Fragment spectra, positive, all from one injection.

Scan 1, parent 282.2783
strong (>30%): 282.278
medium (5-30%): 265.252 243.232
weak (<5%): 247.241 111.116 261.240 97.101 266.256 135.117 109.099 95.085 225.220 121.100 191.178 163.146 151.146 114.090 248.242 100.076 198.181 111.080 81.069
Likely formula C18H35NO ([M+H]+, ion C18H36NO+). Class: Fatty Acyls. It comes off at 437 s.
Assigned peaks: 81.069 = C6H9+; 95.085 = C7H11+ loss of C11H25NO; 97.101 = C7H13+ loss of C11H23NO; 100.076 = C5H10NO+ loss of C13H26; 111.080 = C7H11O+ loss of C11H25N; 111.116 = C8H15+ loss of C10H21NO; 114.090 = C6H12NO+ loss of C12H24; 121.100 = C9H13+ loss of C9H23NO; 135.117 = C10H15+ loss of C8H21NO; 225.220 = C15H29O+ loss of C3H7N; 247.241 = C18H31+ loss of H2O + NH3; 265.252 = C18H33O+ loss of NH3; 282.278 = C18H36NO+ precursor

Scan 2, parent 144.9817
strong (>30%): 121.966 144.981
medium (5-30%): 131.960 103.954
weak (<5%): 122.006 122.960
Reads as inorganic or metal-containing ion. It comes off at 465 s.

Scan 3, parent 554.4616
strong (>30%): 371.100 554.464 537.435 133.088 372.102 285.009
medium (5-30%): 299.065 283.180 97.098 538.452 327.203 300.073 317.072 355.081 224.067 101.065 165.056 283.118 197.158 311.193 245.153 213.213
Tentative composition C29H64NO8+. A better scan would help confirm this. It comes off at 464 s.

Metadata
Sample origin: Homo sapiens
Mass spectrometer: maXis
Study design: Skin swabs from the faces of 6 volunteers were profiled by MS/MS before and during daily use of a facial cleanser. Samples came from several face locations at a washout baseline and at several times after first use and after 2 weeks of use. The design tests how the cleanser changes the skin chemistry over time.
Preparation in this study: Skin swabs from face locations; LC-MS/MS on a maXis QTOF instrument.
Treatment: no cleanser (washout, water only)
Time: end of washout, week 4
Material: facial skin swab
Study: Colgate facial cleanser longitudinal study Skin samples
